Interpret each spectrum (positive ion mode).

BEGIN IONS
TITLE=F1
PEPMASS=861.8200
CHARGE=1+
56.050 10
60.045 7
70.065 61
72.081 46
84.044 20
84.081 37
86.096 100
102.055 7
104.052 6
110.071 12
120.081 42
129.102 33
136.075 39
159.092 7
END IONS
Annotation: Low-mass fragments fit 159.092 C10H11N2+, 136.075 C8H10NO+, 120.081 C8H10N+, 110.071 C5H8N3+, 102.055 C4H8NO2+, 86.096 C5H12N+, 84.081 C5H10N+, 84.044 C4H6NO+, 72.081 C4H10N+, 70.065 C4H8N+, 60.045 C2H6NO+, 56.050 C3H6N+. Possible markers: 136.075 (tyrosine immonium), 120.081 (phenylalanine immonium), 86.096 (leucine or isoleucine immonium). No formula scored well. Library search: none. Elutes at 5.4 min.

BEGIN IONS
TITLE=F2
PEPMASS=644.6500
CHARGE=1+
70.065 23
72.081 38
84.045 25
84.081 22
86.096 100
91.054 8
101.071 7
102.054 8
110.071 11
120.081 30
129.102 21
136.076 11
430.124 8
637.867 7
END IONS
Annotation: Low-mass fragments fit 136.076 C8H10NO+, 120.081 C8H10N+, 110.071 C5H8N3+, 102.054 C4H8NO2+, 101.071 C4H9N2O+, 91.054 C7H7+, 86.096 C5H12N+, 84.081 C5H10N+, 84.045 C4H6NO+, 72.081 C4H10N+, 70.065 C4H8N+. Possible markers: 120.081 (phenylalanine immonium), 86.096 (leucine or isoleucine immonium), 84.081 (lysine or pipecolate immonium). No formula scored well. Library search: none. Elutes at 5.4 min.

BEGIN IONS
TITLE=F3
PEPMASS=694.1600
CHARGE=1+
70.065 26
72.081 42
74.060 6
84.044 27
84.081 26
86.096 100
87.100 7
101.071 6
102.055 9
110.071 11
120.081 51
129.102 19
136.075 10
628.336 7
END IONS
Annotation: Low-mass fragments fit 136.075 C8H10NO+, 120.081 C8H10N+, 110.071 C5H8N3+, 102.055 C4H8NO2+, 101.071 C4H9N2O+, 86.096 C5H12N+, 84.081 C5H10N+, 84.044 C4H6NO+, 74.060 C3H8NO+, 72.081 C4H10N+, 70.065 C4H8N+. Possible markers: 120.081 (phenylalanine immonium), 86.096 (leucine or isoleucine immonium), 84.081 (lysine or pipecolate immonium). No formula scored well. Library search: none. Elutes at 5.4 min.

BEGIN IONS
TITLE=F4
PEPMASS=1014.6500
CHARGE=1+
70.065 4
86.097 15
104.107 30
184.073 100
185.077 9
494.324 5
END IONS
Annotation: Low-mass fragments fit 104.107 C5H14NO+, 86.097 C5H12N+. Possible markers: 104.107 (choline). No formula scored well. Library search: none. Elutes at 5.9 min.

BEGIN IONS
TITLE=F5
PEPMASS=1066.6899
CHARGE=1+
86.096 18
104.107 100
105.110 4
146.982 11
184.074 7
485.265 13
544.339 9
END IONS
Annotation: The ion is C52H104N2NaO14P2+. What was isolated is the M+1 isotope of that ion. Elutes at 6.5 min.

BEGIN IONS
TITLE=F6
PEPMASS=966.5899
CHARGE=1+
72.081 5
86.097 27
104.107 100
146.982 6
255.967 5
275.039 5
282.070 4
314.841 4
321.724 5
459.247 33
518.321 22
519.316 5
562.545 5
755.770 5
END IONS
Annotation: Low-mass fragments fit 104.107 C5H14NO+, 86.097 C5H12N+. Possible markers: 104.107 (choline), 86.097 (leucine or isoleucine immonium). No formula scored well. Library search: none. Elutes at 6.6 min.

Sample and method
Source: Mus musculus
Instrument: Q Exactive
Material: duodenum
Method: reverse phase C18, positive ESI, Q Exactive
Extract: methanol-water (1:1)
Study: ABX 3D Mouse Plates 1-16
